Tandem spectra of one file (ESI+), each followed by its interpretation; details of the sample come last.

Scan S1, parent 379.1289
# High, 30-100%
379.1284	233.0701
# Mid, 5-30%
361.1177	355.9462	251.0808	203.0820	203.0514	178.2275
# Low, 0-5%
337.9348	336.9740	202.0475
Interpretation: Mass differences fit H2O to 361.1177, C6H10O4 to 233.0701. Candidate ion formulas, none certain: C13H23N4O7S+ (56% of fragment height). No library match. CE 20.

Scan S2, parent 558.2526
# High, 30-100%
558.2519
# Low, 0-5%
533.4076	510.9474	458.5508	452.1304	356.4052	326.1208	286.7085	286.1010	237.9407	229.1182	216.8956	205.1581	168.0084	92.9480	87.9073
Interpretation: Tentative composition C22H36N7O10+. This scan alone may not settle the call. CE 10.

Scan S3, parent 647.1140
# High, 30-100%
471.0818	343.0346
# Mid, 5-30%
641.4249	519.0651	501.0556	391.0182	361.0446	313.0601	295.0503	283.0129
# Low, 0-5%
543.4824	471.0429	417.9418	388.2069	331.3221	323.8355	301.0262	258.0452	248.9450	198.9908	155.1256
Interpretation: Mass differences fit C6H10O4 to 501.0556, C6H8O6 to 471.0818. No confident formula. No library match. CE 15.

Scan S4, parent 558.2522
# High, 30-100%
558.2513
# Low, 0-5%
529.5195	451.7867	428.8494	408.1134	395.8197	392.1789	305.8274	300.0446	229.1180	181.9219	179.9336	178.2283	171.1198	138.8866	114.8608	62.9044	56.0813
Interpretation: Tentative composition C22H36N7O10+. This scan alone may not settle the call. CE 10.

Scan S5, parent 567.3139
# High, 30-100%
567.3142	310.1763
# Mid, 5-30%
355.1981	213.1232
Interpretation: Ion C26H43N6O8+, likely [M+H]+ of C26H42N6O8; structure open. Class: Polypeptides. This scan alone may not settle the call. CE 20.
Candidates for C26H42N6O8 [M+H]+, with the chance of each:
  NCCCCC(NC(=O)C(N)CCC(=O)O)C(=O)N1CCCC1C(=O)N1CCCC1C(=O)N1CCCC1C(=O)O (in silico) (10%)
  none of these (90%)
Peak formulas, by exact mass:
  213.1232 C10H17N2O3+
  310.1763 C15H24N3O4+
  355.1981 C16H27N4O5+
  567.3142 precursor

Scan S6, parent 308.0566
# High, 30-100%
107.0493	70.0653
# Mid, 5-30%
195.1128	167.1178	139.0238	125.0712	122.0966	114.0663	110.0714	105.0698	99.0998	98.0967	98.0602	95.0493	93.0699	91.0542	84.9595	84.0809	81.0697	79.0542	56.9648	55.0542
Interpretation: Ion C12H15NNaO5S+, likely [M+Na]+ of C12H15NO5S; structure open. Class: Carboxylic acids and derivatives. This scan alone may not settle the call. CE 60.
Peak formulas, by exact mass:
  55.0542 C4H7+
  70.0653 C4H8N+
  79.0542 C6H7+
  81.0697 C6H9+
  84.0809 C5H10N+
  91.0542 C7H7+
  93.0699 C7H9+
  95.0493 C6H7O+
  98.0602 C5H8NO+
  98.0967 C6H12N+
  105.0698 C8H9+
  107.0493 C7H7O+
  122.0966 C8H12N+ (loss of C4H3NaO5S)

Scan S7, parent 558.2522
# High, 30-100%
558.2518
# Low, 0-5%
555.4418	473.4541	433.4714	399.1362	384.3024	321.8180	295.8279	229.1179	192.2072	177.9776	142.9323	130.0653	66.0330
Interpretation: Tentative composition C22H36N7O10+. This scan alone may not settle the call. CE 10.

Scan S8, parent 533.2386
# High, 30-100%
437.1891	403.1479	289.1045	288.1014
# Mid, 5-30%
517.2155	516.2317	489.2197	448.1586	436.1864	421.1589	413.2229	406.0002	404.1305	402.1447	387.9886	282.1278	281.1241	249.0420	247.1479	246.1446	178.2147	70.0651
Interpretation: Ion C21H37N6O8S+, likely [M+H]+ of C21H36N6O8S; structure open. Class: Polypeptides. This scan alone may not settle the call. CE 20.
Peak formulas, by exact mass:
  70.0651 C4H8N+
  246.1446 C10H20N3O4+
  402.1447 C15H24N5O6S+ (loss of C6H13NO2)
  413.2229 C19H33N4O4S+ (loss of C2H4N2O4)
  436.1864 C16H30N5O7S+ (loss of C5H7NO)

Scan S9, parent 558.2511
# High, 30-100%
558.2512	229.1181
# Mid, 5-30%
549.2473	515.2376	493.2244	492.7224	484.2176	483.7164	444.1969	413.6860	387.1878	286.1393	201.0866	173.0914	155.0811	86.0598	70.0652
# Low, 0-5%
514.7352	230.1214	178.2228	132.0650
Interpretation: Tentative composition C22H36N7O10+. CE 20.
Peak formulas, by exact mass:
  70.0652 C4H8N+
  86.0598 C4H8NO+
  132.0650 C5H10NO3+
  155.0811 C7H11N2O2+
  201.0866 C8H13N2O4+
  229.1181 C10H17N2O4+
  286.1393 C12H20N3O5+
  387.1878 C16H27N4O7+ (loss of C6H9N3O3)
  558.2512 precursor

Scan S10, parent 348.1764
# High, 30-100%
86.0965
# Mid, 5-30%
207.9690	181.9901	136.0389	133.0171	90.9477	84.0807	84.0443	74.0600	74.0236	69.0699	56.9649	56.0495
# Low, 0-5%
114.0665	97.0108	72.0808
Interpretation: Ion C14H26N3O7+, likely [M+H]+ of C14H25N3O7; structure open. This scan alone may not settle the call. CE 60.
Peak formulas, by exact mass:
  56.0495 C3H6N+
  69.0699 C5H9+
  72.0808 C4H10N+
  74.0236 C2H4NO2+
  74.0600 C3H8NO+
  84.0443 C4H6NO+
  84.0807 C5H10N+
  86.0965 C5H12N+
  114.0665 C4H8N3O+
  136.0389 C7H6NO2+

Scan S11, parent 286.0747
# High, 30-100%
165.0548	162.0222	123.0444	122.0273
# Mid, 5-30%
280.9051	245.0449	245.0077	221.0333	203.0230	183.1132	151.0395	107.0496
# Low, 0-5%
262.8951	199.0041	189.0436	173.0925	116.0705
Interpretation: [M+H]+ of C12H15NO5S; a weak lead is O=C(O)C(CS)NC(Cc1ccc(O)cc1)C(=O)O or something close to it. Class: Carboxylic acids and derivatives. CE 20.
Candidates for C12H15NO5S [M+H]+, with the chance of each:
  O=C(O)C(CS)NC(Cc1ccc(O)cc1)C(=O)O (35%)
  NC(CSC(CC(=O)O)c1ccc(O)cc1)C(=O)O (in silico) (4%)
  none of these (61%)
Peak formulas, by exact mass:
  107.0496 C7H7O+ (loss of C5H9NO4S)
  116.0705 C5H10NO2+ (loss of C7H6O3S)
  122.0273 C3H8NO2S+ (loss of C9H8O3)
  123.0444 C7H7O2+ (loss of C5H9NO3S)
  151.0395 C8H7O3+ (loss of C4H9NO2S)
  162.0222 C5H8NO3S+ (loss of C7H8O2)
  165.0548 C9H9O3+ (loss of C3H7NO2S)

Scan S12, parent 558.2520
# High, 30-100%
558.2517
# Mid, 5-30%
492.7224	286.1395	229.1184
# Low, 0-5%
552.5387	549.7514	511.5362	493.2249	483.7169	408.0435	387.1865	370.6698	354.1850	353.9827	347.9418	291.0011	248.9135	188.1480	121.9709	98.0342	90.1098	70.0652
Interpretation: Ion C22H36N7O10+, likely [M+H]+ of C22H35N7O10; structure open. Class: Polypeptides. This scan alone may not settle the call. CE 15.
Peak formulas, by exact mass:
  70.0652 C4H8N+
  98.0342 C3H4N3O+
  229.1184 C10H17N2O4+
  286.1395 C12H20N3O5+
  493.2249 C18H33N6O10+ (loss of C4H3N)
  558.2517 precursor

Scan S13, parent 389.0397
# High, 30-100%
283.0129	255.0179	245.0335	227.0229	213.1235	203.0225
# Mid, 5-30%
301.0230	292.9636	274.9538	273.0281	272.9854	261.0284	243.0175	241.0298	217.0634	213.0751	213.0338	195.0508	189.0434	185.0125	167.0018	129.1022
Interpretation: Reads as metal adduct ion. This scan alone may not settle the call. CE 25.

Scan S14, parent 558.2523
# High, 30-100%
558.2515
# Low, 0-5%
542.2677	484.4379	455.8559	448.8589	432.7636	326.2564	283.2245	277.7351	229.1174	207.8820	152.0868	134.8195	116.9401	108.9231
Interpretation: Tentative composition C22H36N7O10+. This scan alone may not settle the call. CE 10.

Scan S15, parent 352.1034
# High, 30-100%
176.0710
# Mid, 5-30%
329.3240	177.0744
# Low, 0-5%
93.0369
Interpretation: Ion C16H18NO8+, likely [M+H]+ of C16H17NO8; structure open. This scan alone may not settle the call. CE 20.
Peak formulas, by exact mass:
  176.0710 C10H10NO2+ (loss of C6H8O6)

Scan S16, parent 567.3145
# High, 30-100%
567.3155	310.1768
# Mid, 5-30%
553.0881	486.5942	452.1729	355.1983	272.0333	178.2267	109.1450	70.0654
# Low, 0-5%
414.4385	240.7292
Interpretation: Ion C26H43N6O8+, likely [M+H]+ of C26H42N6O8; structure open. Class: Polypeptides. This scan alone may not settle the call. CE 20.
Candidates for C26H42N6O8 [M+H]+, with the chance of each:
  NCCCCC(NC(=O)C(N)CCC(=O)O)C(=O)N1CCCC1C(=O)N1CCCC1C(=O)N1CCCC1C(=O)O (in silico) (10%)
  none of these (90%)
Peak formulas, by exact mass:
  70.0654 C4H8N+
  310.1768 C15H24N3O4+
  355.1983 C16H27N4O5+
  567.3155 precursor

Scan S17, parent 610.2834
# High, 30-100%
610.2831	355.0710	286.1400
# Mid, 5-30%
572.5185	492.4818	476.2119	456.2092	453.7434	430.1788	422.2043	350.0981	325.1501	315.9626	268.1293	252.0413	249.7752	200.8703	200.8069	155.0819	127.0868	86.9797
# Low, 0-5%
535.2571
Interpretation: [M+H]+ of C26H39N7O10; a weak lead is NCC(=O)N1CCCC1C(=O)N1CC(O)CC1C(=O)NCC(=O)N1CCCC1C(=O)N1CC(O)CC1C(=O)NCC(=O)O or something close to it. This scan alone may not settle the call. CE 20.
Candidates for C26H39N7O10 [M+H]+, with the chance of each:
  NCC(=O)N1CCCC1C(=O)N1CC(O)CC1C(=O)NCC(=O)N1CCCC1C(=O)N1CC(O)CC1C(=O)NCC(=O)O (59%)
  none of these (41%)
Peak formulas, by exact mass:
  127.0868 C6H11N2O+
  155.0819 C7H11N2O2+
  268.1293 C12H18N3O4+
  286.1400 C12H20N3O5+
  325.1501 C13H25O9+
  350.0981 C15H16N3O7+
  422.2043 C19H28N5O6+ (loss of C7H12N2O4)
  456.2092 C19H30N5O8+ (loss of C7H10N2O2)
  610.2831 precursor

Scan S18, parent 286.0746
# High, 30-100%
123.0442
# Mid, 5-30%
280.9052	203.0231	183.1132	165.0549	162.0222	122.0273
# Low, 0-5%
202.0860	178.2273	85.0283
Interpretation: [M+H]+ of C12H15NO5S; a weak lead is O=C(O)C(CS)NC(Cc1ccc(O)cc1)C(=O)O or something close to it. Class: Carboxylic acids and derivatives. CE 25.
Candidates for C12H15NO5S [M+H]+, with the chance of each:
  O=C(O)C(CS)NC(Cc1ccc(O)cc1)C(=O)O (34%)
  NC(CSC(CC(=O)O)c1ccc(O)cc1)C(=O)O (in silico) (4%)
  none of these (62%)
Peak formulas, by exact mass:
  85.0283 C4H5O2+
  122.0273 C3H8NO2S+ (loss of C9H8O3)
  123.0442 C7H7O2+ (loss of C5H9NO3S)
  162.0222 C5H8NO3S+ (loss of C7H8O2)
  165.0549 C9H9O3+ (loss of C3H7NO2S)
  202.0860 C12H12NO2+ (loss of H4O3S)

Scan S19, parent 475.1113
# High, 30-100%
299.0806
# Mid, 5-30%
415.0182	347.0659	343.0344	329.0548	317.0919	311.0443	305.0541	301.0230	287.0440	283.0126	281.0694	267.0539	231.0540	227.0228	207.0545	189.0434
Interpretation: Reads as metal adduct ion. CE 20.

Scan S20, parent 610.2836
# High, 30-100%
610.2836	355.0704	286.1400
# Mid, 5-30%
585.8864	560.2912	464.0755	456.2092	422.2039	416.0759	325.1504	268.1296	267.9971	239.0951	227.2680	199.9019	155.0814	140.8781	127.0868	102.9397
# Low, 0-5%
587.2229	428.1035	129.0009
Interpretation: [M+H]+ of C26H39N7O10; a weak lead is NCC(=O)N1CCCC1C(=O)N1CC(O)CC1C(=O)NCC(=O)N1CCCC1C(=O)N1CC(O)CC1C(=O)NCC(=O)O or something close to it. This scan alone may not settle the call. CE 20.
Candidates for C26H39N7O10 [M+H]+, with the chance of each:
  NCC(=O)N1CCCC1C(=O)N1CC(O)CC1C(=O)NCC(=O)N1CCCC1C(=O)N1CC(O)CC1C(=O)NCC(=O)O (60%)
  none of these (40%)
Peak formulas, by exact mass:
  127.0868 C6H11N2O+
  155.0814 C7H11N2O2+
  268.1296 C12H18N3O4+
  286.1400 C12H20N3O5+
  456.2092 C19H30N5O8+ (loss of C7H10N2O2)
  610.2836 precursor

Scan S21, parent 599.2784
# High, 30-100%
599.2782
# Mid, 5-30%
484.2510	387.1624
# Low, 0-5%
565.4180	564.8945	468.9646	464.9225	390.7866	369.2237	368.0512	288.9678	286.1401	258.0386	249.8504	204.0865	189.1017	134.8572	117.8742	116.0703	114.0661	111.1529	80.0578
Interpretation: Tentative composition C24H39N8O10+. Another ion of the same compound would help confirm this. CE 20.
Peak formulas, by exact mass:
  114.0661 C4H8N3O+
  116.0703 C5H10NO2+
  189.1017 C11H13N2O+
  204.0865 C8H14NO5+
  258.0386 C11H6N4O4+•
  286.1401 C12H20N3O5+
  369.2237 C15H33N2O8+
  387.1624 C14H23N6O7+
  484.2510 C20H34N7O7+ (loss of C4H5NO3)
  599.2782 precursor

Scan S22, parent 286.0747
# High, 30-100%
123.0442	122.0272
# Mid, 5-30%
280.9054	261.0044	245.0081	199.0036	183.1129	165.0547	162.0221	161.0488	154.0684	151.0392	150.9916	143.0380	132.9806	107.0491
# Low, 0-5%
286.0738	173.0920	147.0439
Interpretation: [M+H]+ of C12H15NO5S; a weak lead is O=C(O)C(CS)NC(Cc1ccc(O)cc1)C(=O)O or something close to it. Class: Carboxylic acids and derivatives. CE 20.
Candidates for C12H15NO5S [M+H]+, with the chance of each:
  O=C(O)C(CS)NC(Cc1ccc(O)cc1)C(=O)O (35%)
  NC(CSC(CC(=O)O)c1ccc(O)cc1)C(=O)O (in silico) (4%)
  none of these (61%)
Peak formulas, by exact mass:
  107.0491 C7H7O+ (loss of C5H9NO4S)
  122.0272 C3H8NO2S+ (loss of C9H8O3)
  123.0442 C7H7O2+ (loss of C5H9NO3S)
  147.0439 C9H7O2+ (loss of C3H9NO3S)
  151.0392 C8H7O3+ (loss of C4H9NO2S)
  154.0684 C8H12NS+ (loss of C4H4O5)
  162.0221 C5H8NO3S+ (loss of C7H8O2)
  165.0547 C9H9O3+ (loss of C3H7NO2S)
  286.0738 precursor

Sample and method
Organism listed for the study: Homo sapiens
Project: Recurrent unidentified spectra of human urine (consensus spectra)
